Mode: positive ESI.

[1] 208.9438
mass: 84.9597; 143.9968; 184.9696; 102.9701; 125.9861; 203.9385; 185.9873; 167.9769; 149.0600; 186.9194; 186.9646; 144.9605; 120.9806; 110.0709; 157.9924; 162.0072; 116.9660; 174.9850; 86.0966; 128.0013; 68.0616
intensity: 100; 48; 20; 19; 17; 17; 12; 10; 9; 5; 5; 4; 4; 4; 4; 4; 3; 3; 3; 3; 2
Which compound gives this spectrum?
Likely inorganic or metal-containing ion. Confidence 0.80. Eluted at 0.8 min.

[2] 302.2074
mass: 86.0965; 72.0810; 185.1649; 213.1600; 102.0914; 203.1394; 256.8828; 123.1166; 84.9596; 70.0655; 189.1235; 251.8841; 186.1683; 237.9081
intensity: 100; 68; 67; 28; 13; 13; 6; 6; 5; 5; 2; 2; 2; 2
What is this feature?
Tentatively Ile-Val-Ala, CCC(C)C(N)C(=O)NC(C(=O)NC(C)C(=O)O)C(C)C or a related isomer (C14H27N3O4, [M+H]+). Confidence 0.51. Eluted at 0.8 min.
Ranked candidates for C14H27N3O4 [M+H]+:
  0.24 Ile-Val-Ala, CCC(C)C(N)C(=O)NC(C(=O)NC(C)C(=O)O)C(C)C
  0.04 Val-Ile-Ala, CCC(C)C(NC(=O)C(N)C(C)C)C(=O)NC(C)C(=O)O
  0.03 Leu-Val-Ala, CC(C)CC(N)C(=O)NC(C(=O)NC(C)C(=O)O)C(C)C
  0.69 something else

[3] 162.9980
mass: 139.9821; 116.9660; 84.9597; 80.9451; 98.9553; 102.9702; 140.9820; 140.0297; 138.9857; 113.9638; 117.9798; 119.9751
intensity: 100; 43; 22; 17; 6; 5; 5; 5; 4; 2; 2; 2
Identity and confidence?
Likely inorganic or metal-containing ion. Confidence 0.80. Eluted at 0.7 min.

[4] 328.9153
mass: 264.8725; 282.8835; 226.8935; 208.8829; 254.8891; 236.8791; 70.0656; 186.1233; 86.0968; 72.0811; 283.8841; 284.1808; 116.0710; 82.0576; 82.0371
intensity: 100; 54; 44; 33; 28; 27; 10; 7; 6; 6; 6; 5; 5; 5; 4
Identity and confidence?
Likely inorganic or metal-containing ion. Confidence 0.80. Eluted at 0.7 min.

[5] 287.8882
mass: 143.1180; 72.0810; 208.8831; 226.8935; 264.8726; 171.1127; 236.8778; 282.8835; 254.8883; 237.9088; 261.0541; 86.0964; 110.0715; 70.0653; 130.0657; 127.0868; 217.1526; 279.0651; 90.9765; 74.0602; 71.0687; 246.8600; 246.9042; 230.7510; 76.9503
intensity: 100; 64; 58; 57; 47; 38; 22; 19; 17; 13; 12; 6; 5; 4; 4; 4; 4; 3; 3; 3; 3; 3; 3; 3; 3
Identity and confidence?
Likely inorganic or metal-containing ion. Confidence 0.80. Eluted at 0.9 min.

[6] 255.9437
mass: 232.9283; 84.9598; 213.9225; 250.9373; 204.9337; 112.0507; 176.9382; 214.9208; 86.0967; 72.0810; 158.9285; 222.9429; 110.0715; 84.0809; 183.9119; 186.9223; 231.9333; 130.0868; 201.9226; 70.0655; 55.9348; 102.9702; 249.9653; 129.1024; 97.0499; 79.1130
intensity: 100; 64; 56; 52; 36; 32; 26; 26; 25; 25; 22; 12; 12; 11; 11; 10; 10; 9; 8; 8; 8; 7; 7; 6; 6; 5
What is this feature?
Likely inorganic or metal-containing ion. Confidence 0.80. Eluted at 0.7 min.

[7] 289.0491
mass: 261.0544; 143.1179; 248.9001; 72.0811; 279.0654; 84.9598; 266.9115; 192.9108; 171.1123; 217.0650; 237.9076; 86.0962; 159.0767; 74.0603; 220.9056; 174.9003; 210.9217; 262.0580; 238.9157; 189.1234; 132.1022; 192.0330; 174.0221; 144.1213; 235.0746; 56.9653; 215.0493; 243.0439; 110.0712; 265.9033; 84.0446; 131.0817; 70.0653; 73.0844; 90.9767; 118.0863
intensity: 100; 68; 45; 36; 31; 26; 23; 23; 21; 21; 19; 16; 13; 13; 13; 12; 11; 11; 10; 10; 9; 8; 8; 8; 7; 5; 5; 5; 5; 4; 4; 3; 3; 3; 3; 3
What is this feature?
Losses from the precursor: CO to 261.0544. By mass alone: 159.0767 C6H11N2O3+, 86.0962 C5H12N+, 72.0811 C4H10N+. Eluted at 0.9 min.

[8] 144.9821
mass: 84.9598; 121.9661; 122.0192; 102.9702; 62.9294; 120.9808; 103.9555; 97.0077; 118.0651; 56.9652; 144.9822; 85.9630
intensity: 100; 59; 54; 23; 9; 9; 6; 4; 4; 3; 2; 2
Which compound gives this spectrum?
Likely inorganic or metal-containing ion. Confidence 0.80. Eluted at 0.8 min.

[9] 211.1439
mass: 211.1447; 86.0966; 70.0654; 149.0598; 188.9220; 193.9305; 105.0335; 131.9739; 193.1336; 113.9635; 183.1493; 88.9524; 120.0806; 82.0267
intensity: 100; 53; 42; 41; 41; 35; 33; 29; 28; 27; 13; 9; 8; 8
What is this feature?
Tentatively Cyclo(proline-leucine), CC(C)CC1NC(=O)C2CCCN2C1=O or a related isomer (C11H18N2O2, [M+H]+). Eluted at 0.7 min.

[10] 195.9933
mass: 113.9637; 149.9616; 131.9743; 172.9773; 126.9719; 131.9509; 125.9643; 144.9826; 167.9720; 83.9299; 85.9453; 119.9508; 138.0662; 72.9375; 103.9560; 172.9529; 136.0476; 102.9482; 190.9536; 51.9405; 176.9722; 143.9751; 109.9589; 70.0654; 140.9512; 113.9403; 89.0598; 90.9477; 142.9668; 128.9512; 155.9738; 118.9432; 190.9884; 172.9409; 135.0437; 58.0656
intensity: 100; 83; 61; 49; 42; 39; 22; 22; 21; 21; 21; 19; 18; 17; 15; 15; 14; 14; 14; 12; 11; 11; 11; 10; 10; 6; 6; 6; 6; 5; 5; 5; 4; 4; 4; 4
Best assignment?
Likely inorganic or metal-containing ion. Confidence 0.80. Eluted at 0.8 min.

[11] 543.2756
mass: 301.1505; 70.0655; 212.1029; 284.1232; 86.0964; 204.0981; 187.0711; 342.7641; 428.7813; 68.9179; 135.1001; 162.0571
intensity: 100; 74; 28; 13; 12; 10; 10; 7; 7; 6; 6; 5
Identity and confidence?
C23H39N6O9+; most likely C23H38N6O9 as [M+H]+. No structure assigned. Confidence 0.87. Eluted at 0.8 min.

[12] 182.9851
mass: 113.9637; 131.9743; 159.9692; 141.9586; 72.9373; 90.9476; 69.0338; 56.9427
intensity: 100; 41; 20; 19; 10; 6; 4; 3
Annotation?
Likely inorganic or metal-containing ion. Confidence 0.80. Eluted at 0.8 min.

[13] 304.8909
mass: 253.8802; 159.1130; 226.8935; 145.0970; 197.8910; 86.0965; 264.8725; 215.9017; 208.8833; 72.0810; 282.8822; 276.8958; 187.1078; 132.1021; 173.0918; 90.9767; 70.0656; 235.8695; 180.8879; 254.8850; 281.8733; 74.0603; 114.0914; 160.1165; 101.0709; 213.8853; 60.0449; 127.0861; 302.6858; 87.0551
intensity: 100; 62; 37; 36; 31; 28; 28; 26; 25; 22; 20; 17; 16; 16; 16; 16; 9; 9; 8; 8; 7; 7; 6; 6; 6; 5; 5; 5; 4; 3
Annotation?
Likely inorganic or metal-containing ion. Confidence 0.80. Eluted at 0.8 min.

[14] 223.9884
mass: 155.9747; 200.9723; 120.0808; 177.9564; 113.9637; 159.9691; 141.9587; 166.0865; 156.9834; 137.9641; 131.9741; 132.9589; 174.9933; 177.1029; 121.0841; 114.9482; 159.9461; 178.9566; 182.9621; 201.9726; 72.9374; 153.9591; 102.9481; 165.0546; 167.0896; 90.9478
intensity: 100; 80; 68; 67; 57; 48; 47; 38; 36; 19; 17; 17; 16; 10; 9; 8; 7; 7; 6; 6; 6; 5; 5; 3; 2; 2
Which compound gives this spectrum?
Likely inorganic or metal-containing ion. Confidence 0.80. Eluted at 0.8 min.

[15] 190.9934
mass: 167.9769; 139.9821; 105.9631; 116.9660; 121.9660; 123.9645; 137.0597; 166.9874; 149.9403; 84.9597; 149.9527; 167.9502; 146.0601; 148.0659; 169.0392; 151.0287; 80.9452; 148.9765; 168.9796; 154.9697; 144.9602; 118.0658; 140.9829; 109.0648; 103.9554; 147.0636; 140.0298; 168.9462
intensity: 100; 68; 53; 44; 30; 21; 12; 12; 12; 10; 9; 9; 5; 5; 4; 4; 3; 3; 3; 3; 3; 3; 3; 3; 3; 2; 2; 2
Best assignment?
Likely inorganic or metal-containing ion. Confidence 0.80. Eluted at 0.9 min.

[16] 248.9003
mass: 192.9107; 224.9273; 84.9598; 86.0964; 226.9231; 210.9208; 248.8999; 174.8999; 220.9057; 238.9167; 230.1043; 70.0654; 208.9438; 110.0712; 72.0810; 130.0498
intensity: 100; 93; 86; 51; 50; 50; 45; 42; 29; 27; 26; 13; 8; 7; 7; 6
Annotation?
Likely inorganic or metal-containing ion. Confidence 0.80. Eluted at 0.8 min.

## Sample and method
Organism: Mus musculus
Instrument: Q Exactive
Preparation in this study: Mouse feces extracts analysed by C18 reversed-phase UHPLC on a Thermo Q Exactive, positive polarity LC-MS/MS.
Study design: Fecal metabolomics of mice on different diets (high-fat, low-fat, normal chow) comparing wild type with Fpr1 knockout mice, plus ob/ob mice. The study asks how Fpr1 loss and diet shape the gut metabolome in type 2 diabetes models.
Sample: medium: high-fat diet; genotype: wild type; material: feces
Project: SEED - Fpr1
Keywords: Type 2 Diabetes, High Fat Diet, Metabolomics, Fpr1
